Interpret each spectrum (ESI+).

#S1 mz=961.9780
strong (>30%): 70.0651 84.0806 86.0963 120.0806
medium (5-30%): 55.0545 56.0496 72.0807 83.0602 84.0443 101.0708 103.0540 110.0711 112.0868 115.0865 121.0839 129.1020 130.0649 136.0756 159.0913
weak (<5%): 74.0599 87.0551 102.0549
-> Fragments with one fitting formula: 159.0913 C10H11N2+, 136.0756 C8H10NO+, 130.0649 C9H8N+, 115.0865 C5H11N2O+, 112.0868 C5H10N3+, 110.0711 C5H8N3+, 103.0540 C8H7+, 101.0708 C4H9N2O+, 86.0963 C5H12N+, 84.0806 C5H10N+, 84.0443 C4H6NO+, 83.0602 C4H7N2+, 72.0807 C4H10N+, 70.0651 C4H8N+, 56.0496 C3H6N+, 55.0545 C4H7+. Often a marker: 136.0756 (tyrosine immonium), 110.0711 (histidine immonium), 86.0963 (leucine or isoleucine immonium); isomers are possible. Formula: undetermined. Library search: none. RT 5.3 min.

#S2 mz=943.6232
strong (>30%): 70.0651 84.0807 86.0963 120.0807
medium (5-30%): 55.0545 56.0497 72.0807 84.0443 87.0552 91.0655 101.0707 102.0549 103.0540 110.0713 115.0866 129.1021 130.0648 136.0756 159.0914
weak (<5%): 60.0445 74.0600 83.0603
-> Fragments with one fitting formula: 159.0914 C10H11N2+, 136.0756 C8H10NO+, 130.0648 C9H8N+, 115.0866 C5H11N2O+, 110.0713 C5H8N3+, 103.0540 C8H7+, 102.0549 C4H8NO2+, 101.0707 C4H9N2O+, 87.0552 C3H7N2O+, 86.0963 C5H12N+, 84.0807 C5H10N+, 84.0443 C4H6NO+, 72.0807 C4H10N+, 70.0651 C4H8N+, 56.0497 C3H6N+, 55.0545 C4H7+. Often a marker: 136.0756 (tyrosine immonium), 110.0713 (histidine immonium), 86.0963 (leucine or isoleucine immonium); isomers are possible. Formula: undetermined. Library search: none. RT 5.3 min.

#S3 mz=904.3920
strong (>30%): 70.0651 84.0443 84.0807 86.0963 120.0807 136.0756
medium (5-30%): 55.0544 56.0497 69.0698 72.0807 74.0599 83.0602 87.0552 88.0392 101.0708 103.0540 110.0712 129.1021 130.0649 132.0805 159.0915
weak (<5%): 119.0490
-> Fragments with one fitting formula: 159.0915 C10H11N2+, 136.0756 C8H10NO+, 132.0805 C9H10N+, 130.0649 C9H8N+, 110.0712 C5H8N3+, 103.0540 C8H7+, 101.0708 C4H9N2O+, 88.0392 C3H6NO2+, 87.0552 C3H7N2O+, 86.0963 C5H12N+, 84.0807 C5H10N+, 84.0443 C4H6NO+, 83.0602 C4H7N2+, 74.0599 C3H8NO+, 72.0807 C4H10N+, 70.0651 C4H8N+, 69.0698 C5H9+, 56.0497 C3H6N+, 55.0544 C4H7+. Often a marker: 136.0756 (tyrosine immonium), 110.0712 (histidine immonium), 86.0963 (leucine or isoleucine immonium); isomers are possible. Formula: undetermined. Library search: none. RT 5.3 min.

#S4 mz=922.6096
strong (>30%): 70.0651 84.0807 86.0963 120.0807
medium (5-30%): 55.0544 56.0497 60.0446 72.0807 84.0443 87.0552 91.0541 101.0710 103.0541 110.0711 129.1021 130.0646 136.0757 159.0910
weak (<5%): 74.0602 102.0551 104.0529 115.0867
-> Fragments with one fitting formula: 159.0910 C10H11N2+, 136.0757 C8H10NO+, 130.0646 C9H8N+, 110.0711 C5H8N3+, 103.0541 C8H7+, 101.0710 C4H9N2O+, 91.0541 C7H7+, 87.0552 C3H7N2O+, 86.0963 C5H12N+, 84.0807 C5H10N+, 84.0443 C4H6NO+, 72.0807 C4H10N+, 70.0651 C4H8N+, 60.0446 C2H6NO+, 56.0497 C3H6N+, 55.0544 C4H7+. Often a marker: 136.0757 (tyrosine immonium), 110.0711 (histidine immonium), 86.0963 (leucine or isoleucine immonium); isomers are possible. Formula: undetermined. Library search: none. RT 5.3 min.

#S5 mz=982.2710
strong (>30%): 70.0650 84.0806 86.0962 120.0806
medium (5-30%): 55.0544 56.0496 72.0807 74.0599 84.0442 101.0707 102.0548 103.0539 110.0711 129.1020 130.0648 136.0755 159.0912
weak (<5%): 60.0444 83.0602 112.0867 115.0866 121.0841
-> Fragments with one fitting formula: 159.0912 C10H11N2+, 136.0755 C8H10NO+, 130.0648 C9H8N+, 110.0711 C5H8N3+, 103.0539 C8H7+, 102.0548 C4H8NO2+, 101.0707 C4H9N2O+, 86.0962 C5H12N+, 84.0806 C5H10N+, 84.0442 C4H6NO+, 74.0599 C3H8NO+, 72.0807 C4H10N+, 70.0650 C4H8N+, 56.0496 C3H6N+, 55.0544 C4H7+. Often a marker: 136.0755 (tyrosine immonium), 110.0711 (histidine immonium), 86.0962 (leucine or isoleucine immonium); isomers are possible. Formula: undetermined. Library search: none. RT 5.3 min.

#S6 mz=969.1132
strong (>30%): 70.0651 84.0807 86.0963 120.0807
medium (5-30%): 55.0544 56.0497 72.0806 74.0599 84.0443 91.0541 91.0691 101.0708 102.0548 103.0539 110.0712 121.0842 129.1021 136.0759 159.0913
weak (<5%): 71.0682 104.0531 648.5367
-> Fragments with one fitting formula: 159.0913 C10H11N2+, 136.0759 C8H10NO+, 110.0712 C5H8N3+, 103.0539 C8H7+, 102.0548 C4H8NO2+, 101.0708 C4H9N2O+, 91.0541 C7H7+, 86.0963 C5H12N+, 84.0807 C5H10N+, 84.0443 C4H6NO+, 74.0599 C3H8NO+, 72.0806 C4H10N+, 70.0651 C4H8N+, 56.0497 C3H6N+, 55.0544 C4H7+. Often a marker: 110.0712 (histidine immonium), 86.0963 (leucine or isoleucine immonium), 84.0807 (lysine or pipecolate immonium); isomers are possible. Formula: undetermined. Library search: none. RT 5.3 min.

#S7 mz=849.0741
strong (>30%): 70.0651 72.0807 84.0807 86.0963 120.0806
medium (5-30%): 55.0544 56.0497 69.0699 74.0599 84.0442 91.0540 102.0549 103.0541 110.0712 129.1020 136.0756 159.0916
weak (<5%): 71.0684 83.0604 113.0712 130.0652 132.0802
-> Fragments with one fitting formula: 159.0916 C10H11N2+, 136.0756 C8H10NO+, 110.0712 C5H8N3+, 103.0541 C8H7+, 102.0549 C4H8NO2+, 91.0540 C7H7+, 86.0963 C5H12N+, 84.0807 C5H10N+, 84.0442 C4H6NO+, 74.0599 C3H8NO+, 72.0807 C4H10N+, 70.0651 C4H8N+, 69.0699 C5H9+, 56.0497 C3H6N+, 55.0544 C4H7+. Often a marker: 110.0712 (histidine immonium), 86.0963 (leucine or isoleucine immonium), 84.0807 (lysine or pipecolate immonium); isomers are possible. Formula: undetermined. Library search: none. RT 5.3 min.

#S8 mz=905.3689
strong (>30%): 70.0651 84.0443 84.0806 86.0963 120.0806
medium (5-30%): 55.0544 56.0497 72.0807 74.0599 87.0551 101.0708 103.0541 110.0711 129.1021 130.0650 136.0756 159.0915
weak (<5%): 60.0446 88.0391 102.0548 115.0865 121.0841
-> Fragments with one fitting formula: 159.0915 C10H11N2+, 136.0756 C8H10NO+, 130.0650 C9H8N+, 110.0711 C5H8N3+, 103.0541 C8H7+, 101.0708 C4H9N2O+, 87.0551 C3H7N2O+, 86.0963 C5H12N+, 84.0806 C5H10N+, 84.0443 C4H6NO+, 74.0599 C3H8NO+, 72.0807 C4H10N+, 70.0651 C4H8N+, 56.0497 C3H6N+, 55.0544 C4H7+. Often a marker: 136.0756 (tyrosine immonium), 110.0711 (histidine immonium), 86.0963 (leucine or isoleucine immonium); isomers are possible. Formula: undetermined. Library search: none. RT 5.3 min.

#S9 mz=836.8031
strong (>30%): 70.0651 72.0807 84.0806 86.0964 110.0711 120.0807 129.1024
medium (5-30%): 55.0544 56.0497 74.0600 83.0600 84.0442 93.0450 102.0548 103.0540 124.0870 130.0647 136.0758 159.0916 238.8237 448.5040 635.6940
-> Fragments with one fitting formula: 159.0916 C10H11N2+, 136.0758 C8H10NO+, 130.0647 C9H8N+, 124.0870 C6H10N3+, 110.0711 C5H8N3+, 103.0540 C8H7+, 102.0548 C4H8NO2+, 93.0450 C5H5N2+, 86.0964 C5H12N+, 84.0806 C5H10N+, 84.0442 C4H6NO+, 83.0600 C4H7N2+, 74.0600 C3H8NO+, 72.0807 C4H10N+, 70.0651 C4H8N+, 56.0497 C3H6N+, 55.0544 C4H7+. Often a marker: 136.0758 (tyrosine immonium), 110.0711 (histidine immonium), 86.0964 (leucine or isoleucine immonium); isomers are possible. Formula: undetermined. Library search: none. RT 5.3 min.

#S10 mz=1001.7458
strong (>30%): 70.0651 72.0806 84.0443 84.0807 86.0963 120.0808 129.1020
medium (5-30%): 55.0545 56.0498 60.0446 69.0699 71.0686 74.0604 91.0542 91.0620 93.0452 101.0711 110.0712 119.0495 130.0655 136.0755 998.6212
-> Fragments with one fitting formula: 136.0755 C8H10NO+, 130.0655 C9H8N+, 110.0712 C5H8N3+, 101.0711 C4H9N2O+, 93.0452 C5H5N2+, 91.0542 C7H7+, 86.0963 C5H12N+, 84.0807 C5H10N+, 84.0443 C4H6NO+, 74.0604 C3H8NO+, 72.0806 C4H10N+, 70.0651 C4H8N+, 69.0699 C5H9+, 60.0446 C2H6NO+, 56.0498 C3H6N+, 55.0545 C4H7+. Often a marker: 136.0755 (tyrosine immonium), 110.0712 (histidine immonium), 86.0963 (leucine or isoleucine immonium); isomers are possible. Formula: undetermined. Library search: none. RT 5.3 min.

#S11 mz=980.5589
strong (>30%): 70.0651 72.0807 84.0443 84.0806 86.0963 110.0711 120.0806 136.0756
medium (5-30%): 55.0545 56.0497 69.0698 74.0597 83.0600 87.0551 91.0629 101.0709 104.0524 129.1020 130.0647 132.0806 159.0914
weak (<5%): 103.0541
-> Fragments with one fitting formula: 159.0914 C10H11N2+, 136.0756 C8H10NO+, 132.0806 C9H10N+, 130.0647 C9H8N+, 110.0711 C5H8N3+, 101.0709 C4H9N2O+, 87.0551 C3H7N2O+, 86.0963 C5H12N+, 84.0806 C5H10N+, 84.0443 C4H6NO+, 83.0600 C4H7N2+, 74.0597 C3H8NO+, 72.0807 C4H10N+, 70.0651 C4H8N+, 69.0698 C5H9+, 56.0497 C3H6N+, 55.0545 C4H7+. Often a marker: 136.0756 (tyrosine immonium), 110.0711 (histidine immonium), 86.0963 (leucine or isoleucine immonium); isomers are possible. Formula: undetermined. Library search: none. RT 5.3 min.

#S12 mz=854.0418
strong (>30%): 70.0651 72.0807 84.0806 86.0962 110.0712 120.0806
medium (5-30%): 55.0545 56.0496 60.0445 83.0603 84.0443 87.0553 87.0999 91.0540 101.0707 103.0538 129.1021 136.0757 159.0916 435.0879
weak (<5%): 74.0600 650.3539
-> Fragments with one fitting formula: 159.0916 C10H11N2+, 136.0757 C8H10NO+, 110.0712 C5H8N3+, 103.0538 C8H7+, 101.0707 C4H9N2O+, 91.0540 C7H7+, 87.0553 C3H7N2O+, 86.0962 C5H12N+, 84.0806 C5H10N+, 84.0443 C4H6NO+, 83.0603 C4H7N2+, 72.0807 C4H10N+, 70.0651 C4H8N+, 60.0445 C2H6NO+, 56.0496 C3H6N+, 55.0545 C4H7+. Often a marker: 136.0757 (tyrosine immonium), 110.0712 (histidine immonium), 86.0962 (leucine or isoleucine immonium); isomers are possible. Formula: undetermined. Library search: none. RT 5.3 min.

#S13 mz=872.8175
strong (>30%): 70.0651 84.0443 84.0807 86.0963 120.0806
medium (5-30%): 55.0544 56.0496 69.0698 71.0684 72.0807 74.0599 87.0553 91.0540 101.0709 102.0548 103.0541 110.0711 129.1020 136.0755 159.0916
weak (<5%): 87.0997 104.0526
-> Fragments with one fitting formula: 159.0916 C10H11N2+, 136.0755 C8H10NO+, 110.0711 C5H8N3+, 103.0541 C8H7+, 102.0548 C4H8NO2+, 101.0709 C4H9N2O+, 91.0540 C7H7+, 87.0553 C3H7N2O+, 86.0963 C5H12N+, 84.0807 C5H10N+, 84.0443 C4H6NO+, 74.0599 C3H8NO+, 72.0807 C4H10N+, 70.0651 C4H8N+, 69.0698 C5H9+, 56.0496 C3H6N+, 55.0544 C4H7+. Often a marker: 136.0755 (tyrosine immonium), 110.0711 (histidine immonium), 86.0963 (leucine or isoleucine immonium); isomers are possible. Formula: undetermined. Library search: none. RT 5.4 min.

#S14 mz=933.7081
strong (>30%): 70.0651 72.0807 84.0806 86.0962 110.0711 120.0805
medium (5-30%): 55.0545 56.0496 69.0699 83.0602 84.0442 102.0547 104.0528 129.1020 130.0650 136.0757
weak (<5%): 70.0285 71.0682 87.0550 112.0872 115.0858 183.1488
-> Fragments with one fitting formula: 136.0757 C8H10NO+, 130.0650 C9H8N+, 110.0711 C5H8N3+, 102.0547 C4H8NO2+, 86.0962 C5H12N+, 84.0806 C5H10N+, 84.0442 C4H6NO+, 83.0602 C4H7N2+, 72.0807 C4H10N+, 70.0651 C4H8N+, 69.0699 C5H9+, 56.0496 C3H6N+, 55.0545 C4H7+. Often a marker: 136.0757 (tyrosine immonium), 110.0711 (histidine immonium), 86.0962 (leucine or isoleucine immonium); isomers are possible. Formula: undetermined. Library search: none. RT 5.4 min.

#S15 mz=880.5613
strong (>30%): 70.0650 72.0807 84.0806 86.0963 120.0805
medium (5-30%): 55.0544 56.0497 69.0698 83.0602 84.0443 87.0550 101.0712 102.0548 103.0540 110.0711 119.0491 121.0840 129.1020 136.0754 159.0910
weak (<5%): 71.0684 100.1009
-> Fragments with one fitting formula: 159.0910 C10H11N2+, 136.0754 C8H10NO+, 110.0711 C5H8N3+, 103.0540 C8H7+, 102.0548 C4H8NO2+, 101.0712 C4H9N2O+, 87.0550 C3H7N2O+, 86.0963 C5H12N+, 84.0806 C5H10N+, 84.0443 C4H6NO+, 83.0602 C4H7N2+, 72.0807 C4H10N+, 70.0650 C4H8N+, 69.0698 C5H9+, 56.0497 C3H6N+, 55.0544 C4H7+. Often a marker: 136.0754 (tyrosine immonium), 110.0711 (histidine immonium), 86.0963 (leucine or isoleucine immonium); isomers are possible. Formula: undetermined. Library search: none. RT 5.4 min.

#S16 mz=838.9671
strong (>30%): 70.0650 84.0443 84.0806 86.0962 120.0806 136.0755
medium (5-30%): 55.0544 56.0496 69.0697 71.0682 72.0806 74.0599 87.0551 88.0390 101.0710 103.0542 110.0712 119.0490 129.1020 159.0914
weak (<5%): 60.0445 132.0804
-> Fragments with one fitting formula: 159.0914 C10H11N2+, 136.0755 C8H10NO+, 110.0712 C5H8N3+, 103.0542 C8H7+, 101.0710 C4H9N2O+, 88.0390 C3H6NO2+, 87.0551 C3H7N2O+, 86.0962 C5H12N+, 84.0806 C5H10N+, 84.0443 C4H6NO+, 74.0599 C3H8NO+, 72.0806 C4H10N+, 70.0650 C4H8N+, 69.0697 C5H9+, 56.0496 C3H6N+, 55.0544 C4H7+. Often a marker: 136.0755 (tyrosine immonium), 110.0712 (histidine immonium), 86.0962 (leucine or isoleucine immonium); isomers are possible. Formula: undetermined. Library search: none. RT 5.4 min.

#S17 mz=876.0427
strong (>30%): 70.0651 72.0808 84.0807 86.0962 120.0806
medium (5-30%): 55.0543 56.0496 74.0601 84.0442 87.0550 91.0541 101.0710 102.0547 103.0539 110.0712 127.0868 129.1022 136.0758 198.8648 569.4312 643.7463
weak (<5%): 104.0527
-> Fragments with one fitting formula: 136.0758 C8H10NO+, 127.0868 C6H11N2O+, 110.0712 C5H8N3+, 103.0539 C8H7+, 102.0547 C4H8NO2+, 101.0710 C4H9N2O+, 91.0541 C7H7+, 87.0550 C3H7N2O+, 86.0962 C5H12N+, 84.0807 C5H10N+, 84.0442 C4H6NO+, 74.0601 C3H8NO+, 72.0808 C4H10N+, 70.0651 C4H8N+, 56.0496 C3H6N+, 55.0543 C4H7+. Often a marker: 136.0758 (tyrosine immonium), 110.0712 (histidine immonium), 86.0962 (leucine or isoleucine immonium); isomers are possible. Formula: undetermined. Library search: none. RT 5.4 min.

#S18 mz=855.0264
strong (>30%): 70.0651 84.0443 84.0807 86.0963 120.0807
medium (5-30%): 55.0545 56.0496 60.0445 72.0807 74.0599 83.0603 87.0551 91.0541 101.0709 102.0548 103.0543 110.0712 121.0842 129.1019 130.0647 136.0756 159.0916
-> Fragments with one fitting formula: 159.0916 C10H11N2+, 136.0756 C8H10NO+, 130.0647 C9H8N+, 110.0712 C5H8N3+, 103.0543 C8H7+, 102.0548 C4H8NO2+, 101.0709 C4H9N2O+, 91.0541 C7H7+, 87.0551 C3H7N2O+, 86.0963 C5H12N+, 84.0807 C5H10N+, 84.0443 C4H6NO+, 83.0603 C4H7N2+, 74.0599 C3H8NO+, 72.0807 C4H10N+, 70.0651 C4H8N+, 60.0445 C2H6NO+, 56.0496 C3H6N+, 55.0545 C4H7+. Often a marker: 136.0756 (tyrosine immonium), 110.0712 (histidine immonium), 86.0963 (leucine or isoleucine immonium); isomers are possible. Formula: undetermined. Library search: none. RT 5.4 min.

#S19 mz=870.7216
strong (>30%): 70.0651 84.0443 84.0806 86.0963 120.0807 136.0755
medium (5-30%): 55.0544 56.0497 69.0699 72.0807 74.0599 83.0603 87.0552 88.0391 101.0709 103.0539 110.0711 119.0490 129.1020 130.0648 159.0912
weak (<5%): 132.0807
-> Fragments with one fitting formula: 159.0912 C10H11N2+, 136.0755 C8H10NO+, 130.0648 C9H8N+, 110.0711 C5H8N3+, 103.0539 C8H7+, 101.0709 C4H9N2O+, 88.0391 C3H6NO2+, 87.0552 C3H7N2O+, 86.0963 C5H12N+, 84.0806 C5H10N+, 84.0443 C4H6NO+, 83.0603 C4H7N2+, 74.0599 C3H8NO+, 72.0807 C4H10N+, 70.0651 C4H8N+, 69.0699 C5H9+, 56.0497 C3H6N+, 55.0544 C4H7+. Often a marker: 136.0755 (tyrosine immonium), 110.0711 (histidine immonium), 86.0963 (leucine or isoleucine immonium); isomers are possible. Formula: undetermined. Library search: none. RT 5.4 min.

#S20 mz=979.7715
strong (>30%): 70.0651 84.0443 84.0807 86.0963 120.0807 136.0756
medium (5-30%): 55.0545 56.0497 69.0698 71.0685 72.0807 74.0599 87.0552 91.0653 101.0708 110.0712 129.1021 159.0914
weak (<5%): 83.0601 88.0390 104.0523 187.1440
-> Fragments with one fitting formula: 159.0914 C10H11N2+, 136.0756 C8H10NO+, 110.0712 C5H8N3+, 101.0708 C4H9N2O+, 87.0552 C3H7N2O+, 86.0963 C5H12N+, 84.0807 C5H10N+, 84.0443 C4H6NO+, 74.0599 C3H8NO+, 72.0807 C4H10N+, 70.0651 C4H8N+, 69.0698 C5H9+, 56.0497 C3H6N+, 55.0545 C4H7+. Often a marker: 136.0756 (tyrosine immonium), 110.0712 (histidine immonium), 86.0963 (leucine or isoleucine immonium); isomers are possible. Formula: undetermined. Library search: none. RT 5.4 min.

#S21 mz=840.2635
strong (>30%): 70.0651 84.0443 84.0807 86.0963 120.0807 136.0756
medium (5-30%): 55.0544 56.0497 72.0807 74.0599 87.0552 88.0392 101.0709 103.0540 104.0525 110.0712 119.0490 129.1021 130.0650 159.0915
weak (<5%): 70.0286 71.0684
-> Fragments with one fitting formula: 159.0915 C10H11N2+, 136.0756 C8H10NO+, 130.0650 C9H8N+, 110.0712 C5H8N3+, 103.0540 C8H7+, 101.0709 C4H9N2O+, 88.0392 C3H6NO2+, 87.0552 C3H7N2O+, 86.0963 C5H12N+, 84.0807 C5H10N+, 84.0443 C4H6NO+, 74.0599 C3H8NO+, 72.0807 C4H10N+, 70.0651 C4H8N+, 56.0497 C3H6N+, 55.0544 C4H7+. Often a marker: 136.0756 (tyrosine immonium), 110.0712 (histidine immonium), 86.0963 (leucine or isoleucine immonium); isomers are possible. Formula: undetermined. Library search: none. RT 5.4 min.

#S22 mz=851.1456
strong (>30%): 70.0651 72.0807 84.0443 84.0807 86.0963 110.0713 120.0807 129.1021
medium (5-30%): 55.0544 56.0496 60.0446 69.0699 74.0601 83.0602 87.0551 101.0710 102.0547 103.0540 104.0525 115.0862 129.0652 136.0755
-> Fragments with one fitting formula: 136.0755 C8H10NO+, 129.0652 C5H9N2O2+, 115.0862 C5H11N2O+, 110.0713 C5H8N3+, 103.0540 C8H7+, 102.0547 C4H8NO2+, 101.0710 C4H9N2O+, 87.0551 C3H7N2O+, 86.0963 C5H12N+, 84.0807 C5H10N+, 84.0443 C4H6NO+, 83.0602 C4H7N2+, 74.0601 C3H8NO+, 72.0807 C4H10N+, 70.0651 C4H8N+, 69.0699 C5H9+, 60.0446 C2H6NO+, 56.0496 C3H6N+, 55.0544 C4H7+. Often a marker: 136.0755 (tyrosine immonium), 110.0713 (histidine immonium), 86.0963 (leucine or isoleucine immonium); isomers are possible. Formula: undetermined. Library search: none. RT 5.4 min.

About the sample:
Sample origin: Mus musculus
Acquired on: Q Exactive
This injection: genotype: wild type; extract: 70% methanol; material: liver
Title: BAAT knockout mouse metabolome
Keywords: Mouse, bile acid, BAAT
